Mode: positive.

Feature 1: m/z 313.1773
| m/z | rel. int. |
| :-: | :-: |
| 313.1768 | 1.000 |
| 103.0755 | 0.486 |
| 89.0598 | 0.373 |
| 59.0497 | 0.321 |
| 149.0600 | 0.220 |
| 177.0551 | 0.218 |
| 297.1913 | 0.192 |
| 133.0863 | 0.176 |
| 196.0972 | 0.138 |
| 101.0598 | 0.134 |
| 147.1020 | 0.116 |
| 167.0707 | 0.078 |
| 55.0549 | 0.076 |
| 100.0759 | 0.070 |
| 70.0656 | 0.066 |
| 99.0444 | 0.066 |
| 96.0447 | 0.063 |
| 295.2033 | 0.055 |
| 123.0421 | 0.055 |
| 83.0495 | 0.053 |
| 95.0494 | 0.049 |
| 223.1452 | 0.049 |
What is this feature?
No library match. No confident formula. Low-mass fragments fit 167.0707 C9H11O3+, 147.1020 C7H15O3+, 133.0863 C6H13O3+, 103.0755 C5H11O2+, 101.0598 C5H9O2+, 100.0759 C5H10NO+, 99.0444 C5H7O2+, 96.0447 C5H6NO+, 95.0494 C6H7O+, 89.0598 C4H9O2+, 83.0495 C5H7O+, 70.0656 C4H8N+, 59.0497 C3H7O+, 55.0549 C4H7+. Often a marker: 133.0863 (polyethylene glycol unit), 89.0598 (polyethylene glycol unit); isomers are possible. RT = 2.4 min

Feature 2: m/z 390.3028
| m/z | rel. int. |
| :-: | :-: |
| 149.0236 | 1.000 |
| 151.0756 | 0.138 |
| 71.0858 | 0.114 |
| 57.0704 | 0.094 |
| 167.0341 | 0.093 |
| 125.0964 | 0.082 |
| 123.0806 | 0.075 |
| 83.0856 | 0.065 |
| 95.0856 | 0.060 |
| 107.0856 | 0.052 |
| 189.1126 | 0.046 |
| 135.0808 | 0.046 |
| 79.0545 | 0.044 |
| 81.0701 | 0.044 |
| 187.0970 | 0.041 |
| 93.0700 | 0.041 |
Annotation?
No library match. No confident formula. Low-mass fragments fit 125.0964 C8H13O+, 123.0806 C8H11O+, 107.0856 C8H11+, 95.0856 C7H11+, 83.0856 C6H11+, 71.0858 C5H11+, 57.0704 C4H9+. RT = 3.7 min

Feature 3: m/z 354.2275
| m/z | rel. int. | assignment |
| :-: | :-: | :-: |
| 301.1801 | 1.000 | C19H25O3+ |
| 305.0706 | 0.585 |  |
| 259.1192 | 0.452 |  |
| 180.1023 | 0.337 | C10H14NO2+ |
| 95.0856 | 0.274 | C7H11+ |
| 109.0649 | 0.270 | C7H9O+ |
| 81.0701 | 0.177 | C6H9+ |
| 354.2323 | 0.172 | C19H32NO5+ (precursor) |
| 109.1014 | 0.149 | C8H13+ |
| 167.1072 | 0.143 | C10H15O2+ |
| 135.0808 | 0.142 | C9H11O+ |
| 127.0756 | 0.138 | C7H11O2+ |
| 85.0650 | 0.137 | C5H9O+ |
| 257.1037 | 0.137 |  |
| 105.0701 | 0.135 | C8H9+ |
| 137.0965 | 0.131 | C9H13O+ |
| 323.0811 | 0.130 |  |
| 305.1864 | 0.130 |  |
| 121.0651 | 0.130 | C8H9O+ |
| 107.0859 | 0.130 | C8H11+ |
| 91.8929 | 0.128 |  |
| 243.0877 | 0.126 |  |
Identity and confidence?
Ion formula probably C19H32NO5+. (p = 0.84). RT = 3.7 min

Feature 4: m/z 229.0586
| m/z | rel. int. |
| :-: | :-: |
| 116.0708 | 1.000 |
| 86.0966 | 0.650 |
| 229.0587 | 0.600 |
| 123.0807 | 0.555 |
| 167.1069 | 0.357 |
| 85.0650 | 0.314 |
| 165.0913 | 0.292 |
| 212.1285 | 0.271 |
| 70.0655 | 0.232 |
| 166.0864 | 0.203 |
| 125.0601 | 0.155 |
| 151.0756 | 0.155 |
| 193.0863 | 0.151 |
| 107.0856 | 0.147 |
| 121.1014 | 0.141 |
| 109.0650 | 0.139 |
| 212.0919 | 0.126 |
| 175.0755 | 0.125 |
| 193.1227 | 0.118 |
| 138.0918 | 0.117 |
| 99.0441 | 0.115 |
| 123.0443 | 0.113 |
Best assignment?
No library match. Formula candidates: C5H14N2O6P+ 0.23. Low-mass fragments fit 125.0601 C7H9O2+, 123.0443 C7H7O2+, 116.0708 C5H10NO2+, 109.0650 C7H9O+, 99.0441 C5H7O2+, 70.0655 C4H8N+. Often a marker: 70.0655 (proline immonium); isomers are possible. RT = 1.4 min

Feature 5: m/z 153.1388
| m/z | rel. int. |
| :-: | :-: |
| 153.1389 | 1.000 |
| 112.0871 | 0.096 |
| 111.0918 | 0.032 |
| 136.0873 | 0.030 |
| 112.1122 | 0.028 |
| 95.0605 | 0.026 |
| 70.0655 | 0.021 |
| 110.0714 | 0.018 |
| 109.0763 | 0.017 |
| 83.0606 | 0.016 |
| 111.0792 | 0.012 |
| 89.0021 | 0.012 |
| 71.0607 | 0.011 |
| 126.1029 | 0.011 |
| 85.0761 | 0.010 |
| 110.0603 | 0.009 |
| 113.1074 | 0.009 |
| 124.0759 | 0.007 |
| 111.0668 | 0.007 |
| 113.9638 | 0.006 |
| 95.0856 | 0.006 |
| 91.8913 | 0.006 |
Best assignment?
Composition C9H17N2+; not identified further. RT = 8.3 min

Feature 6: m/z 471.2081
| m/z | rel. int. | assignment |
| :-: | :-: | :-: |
| 299.2584 | 1.000 |  |
| 352.1710 | 0.638 |  |
| 89.0598 | 0.301 |  |
| 310.1243 | 0.296 |  |
| 57.0704 | 0.240 | C4H9+ |
| 64.9778 | 0.194 |  |
| 353.1740 | 0.184 |  |
| 71.0858 | 0.184 | C5H11+ |
| 378.1491 | 0.158 | C26H20NO2+ |
| 250.1027 | 0.146 | C17H13FN+ |
| 200.9526 | 0.145 |  |
| 133.0861 | 0.137 |  |
| 81.0702 | 0.137 | C6H9+ |
| 300.2625 | 0.135 |  |
| 155.0105 | 0.120 |  |
| 95.0856 | 0.102 | C7H11+ |
| 91.8904 | 0.096 |  |
| 90.9766 | 0.095 |  |
| 367.9331 | 0.081 |  |
| 91.8928 | 0.080 |  |
| 311.8418 | 0.078 |  |
| 92.8575 | 0.076 |  |
Best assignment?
C29H28FN2O3+; most likely C29H27FN2O3 as [M+H]+. No structure assigned. (p = 0.92). RT = 5.2 min.
Possible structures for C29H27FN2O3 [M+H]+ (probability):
- 0.19 CC(C)c1c(C(=O)Nc2ccccc2)c(-c2ccccc2)c(-c2ccc(F)cc2)n1CCC(=O)O (in silico)
- 0.81 none of these

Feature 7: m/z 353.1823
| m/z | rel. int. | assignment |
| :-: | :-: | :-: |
| 353.1823 | 1.000 | C16H25N4O5+ (precursor) |
| 253.1298 | 0.046 | C11H17N4O3+ |
| 222.1235 | 0.022 | C11H16N3O2+ |
| 229.0973 | 0.019 | C13H13N2O2+ |
| 196.1084 | 0.012 | C9H14N3O2+ |
| 136.0760 | 0.011 | C8H10NO+ |
| 96.0557 | 0.009 | C4H6N3+ |
| 101.0599 | 0.009 | C5H9O2+ |
| 264.1354 | 0.008 | C13H18N3O3+ |
| 195.8166 | 0.008 |  |
Identity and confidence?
Ion formula probably C16H25N4O5+. (p = 0.68). RT = 1.3 min.
Possible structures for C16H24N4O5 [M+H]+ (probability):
- 0.11 CCOC(=O)c1cnc(N2CCN(C(=O)OC(C)(C)C)CC2)[nH]c1=O
- 0.89 none of these

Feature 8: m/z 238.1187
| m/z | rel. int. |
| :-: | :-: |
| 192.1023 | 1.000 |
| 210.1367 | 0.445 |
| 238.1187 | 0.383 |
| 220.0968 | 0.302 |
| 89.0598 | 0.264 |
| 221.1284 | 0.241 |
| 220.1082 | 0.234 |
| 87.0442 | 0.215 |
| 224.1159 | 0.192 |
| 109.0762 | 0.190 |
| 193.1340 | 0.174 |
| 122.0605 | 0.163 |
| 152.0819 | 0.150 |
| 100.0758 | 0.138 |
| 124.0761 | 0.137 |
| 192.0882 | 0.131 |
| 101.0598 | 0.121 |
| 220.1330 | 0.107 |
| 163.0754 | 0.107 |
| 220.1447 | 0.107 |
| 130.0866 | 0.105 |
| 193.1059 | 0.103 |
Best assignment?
Ion formula probably C11H16N3O3+. RT = 0.7 min

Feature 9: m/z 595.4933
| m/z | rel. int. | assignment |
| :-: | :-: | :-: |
| 81.0701 | 1.000 | C6H9+ |
| 95.0856 | 0.875 | C7H11+ |
| 109.1014 | 0.614 | C8H13+ |
| 67.0546 | 0.560 | C5H7+ |
| 279.2318 | 0.504 | C18H31O2+ |
| 123.1171 | 0.371 | C9H15+ |
| 161.1326 | 0.327 | C12H17+ |
| 121.1014 | 0.326 | C9H13+ |
| 261.2218 | 0.285 | C18H29O+ |
| 83.0858 | 0.279 | C6H11+ |
| 97.1014 | 0.257 | C7H13+ |
| 135.1170 | 0.240 | C10H15+ |
| 147.1171 | 0.212 | C11H15+ |
| 69.0703 | 0.211 | C5H9+ |
| 243.2110 | 0.206 | C18H27+ |
| 133.1015 | 0.196 | C10H13+ |
| 149.1327 | 0.171 | C11H17+ |
| 55.0547 | 0.170 | C4H7+ |
| 165.1278 | 0.166 | C11H17O+ |
| 179.1435 | 0.148 | C12H19O+ |
| 137.1329 | 0.147 | C10H17+ |
| 107.0856 | 0.106 | C8H11+ |
What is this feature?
Ion formula probably C36H67O6+. (p = 0.61). RT = 7.1 min

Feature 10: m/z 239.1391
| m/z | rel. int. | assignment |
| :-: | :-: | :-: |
| 221.1286 | 1.000 | C12H17N2O2+ |
| 222.1238 | 0.498 |  |
| 175.1233 | 0.322 | C11H15N2+ |
| 239.1391 | 0.309 | C12H19N2O3+ (precursor) |
| 139.1233 | 0.176 | C8H15N2+ |
| 99.0442 | 0.156 | C5H7O2+ |
| 111.0805 | 0.153 | C7H11O+ |
| 123.0806 | 0.116 | C8H11O+ |
| 95.0492 | 0.109 | C6H7O+ |
| 222.1323 | 0.092 |  |
| 205.1229 | 0.088 |  |
| 223.0965 | 0.088 |  |
| 89.0597 | 0.086 |  |
| 181.0864 | 0.085 | C10H13O3+ |
| 109.0649 | 0.080 | C7H9O+ |
| 163.0754 | 0.080 | C10H11O2+ |
| 154.0977 | 0.078 |  |
| 121.1012 | 0.075 | C9H13+ |
| 87.0441 | 0.069 | C4H7O2+ |
| 101.0599 | 0.068 | C5H9O2+ |
| 165.0913 | 0.066 | C10H13O2+ |
| 194.0819 | 0.061 | C10H12NO3+ |
Which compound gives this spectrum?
Ion formula probably C12H19N2O3+. (p = 0.65). RT = 2.2 min

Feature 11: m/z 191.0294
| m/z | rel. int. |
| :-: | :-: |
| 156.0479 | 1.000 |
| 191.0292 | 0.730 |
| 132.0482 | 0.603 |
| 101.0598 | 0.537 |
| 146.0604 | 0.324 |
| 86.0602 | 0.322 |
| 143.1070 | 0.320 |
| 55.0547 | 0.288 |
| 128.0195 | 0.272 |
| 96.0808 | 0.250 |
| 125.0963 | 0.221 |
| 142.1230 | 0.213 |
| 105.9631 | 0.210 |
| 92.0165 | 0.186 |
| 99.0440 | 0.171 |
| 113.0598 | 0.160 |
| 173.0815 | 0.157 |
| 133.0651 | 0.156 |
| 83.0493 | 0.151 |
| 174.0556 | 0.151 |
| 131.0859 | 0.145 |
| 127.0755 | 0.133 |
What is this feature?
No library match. No confident formula. RT = 0.9 min

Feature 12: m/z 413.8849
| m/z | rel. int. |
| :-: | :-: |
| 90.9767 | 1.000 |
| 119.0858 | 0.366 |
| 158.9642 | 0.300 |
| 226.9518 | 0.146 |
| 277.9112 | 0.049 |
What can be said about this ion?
Likely inorganic or metal-containing ion. (p = 0.80). RT = 8.3 min

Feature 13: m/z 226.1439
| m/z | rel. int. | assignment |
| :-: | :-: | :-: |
| 125.0964 | 1.000 | C8H13O+ |
| 226.1439 | 0.368 | C12H20NO3+ (precursor) |
| 209.1540 | 0.353 |  |
| 151.1119 | 0.352 | C10H15O+ |
| 123.0807 | 0.336 | C8H11O+ |
| 99.0442 | 0.292 | C5H7O2+ |
| 208.1335 | 0.234 | C12H18NO2+ |
| 126.0552 | 0.212 | C6H8NO2+ |
| 90.9767 | 0.205 |  |
| 149.0963 | 0.201 | C10H13O+ |
| 109.1013 | 0.196 | C8H13+ |
| 109.0649 | 0.187 | C7H9O+ |
| 69.0339 | 0.163 | C4H5O+ |
| 71.0495 | 0.163 | C4H7O+ |
| 138.0917 | 0.156 | C8H12NO+ |
| 208.0972 | 0.155 |  |
| 83.0493 | 0.147 | C5H7O+ |
| 191.1434 | 0.147 |  |
| 210.1126 | 0.142 | C11H16NO3+ |
| 151.0758 | 0.140 | C9H11O2+ |
| 190.1232 | 0.139 | C12H16NO+ |
| 107.0856 | 0.132 | C8H11+ |
What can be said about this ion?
C12H20NO3+; most likely C12H19NO3 as [M+H]+. No structure assigned. (p = 0.71). RT = 1.9 min

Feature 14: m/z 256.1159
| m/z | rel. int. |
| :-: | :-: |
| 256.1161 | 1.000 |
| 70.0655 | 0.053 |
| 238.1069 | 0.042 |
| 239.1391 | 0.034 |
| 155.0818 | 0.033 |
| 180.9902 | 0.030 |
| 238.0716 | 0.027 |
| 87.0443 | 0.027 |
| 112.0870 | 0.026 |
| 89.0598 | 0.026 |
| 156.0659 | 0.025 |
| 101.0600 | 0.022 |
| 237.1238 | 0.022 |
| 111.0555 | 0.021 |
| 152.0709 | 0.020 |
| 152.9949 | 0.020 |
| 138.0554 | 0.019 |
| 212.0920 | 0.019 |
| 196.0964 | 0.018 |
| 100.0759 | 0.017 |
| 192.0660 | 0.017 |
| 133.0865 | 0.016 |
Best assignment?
Composition C10H19NNaO5+; not identified further. Another ion of the same compound would help confirm this. RT = 0.6 min

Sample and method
Species: Homo sapiens
Mass spectrometer: Q Exactive
Study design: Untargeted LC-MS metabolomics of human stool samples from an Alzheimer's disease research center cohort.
Sample metadata: material: stool
Data set: U19 Stanford ADRC Samples
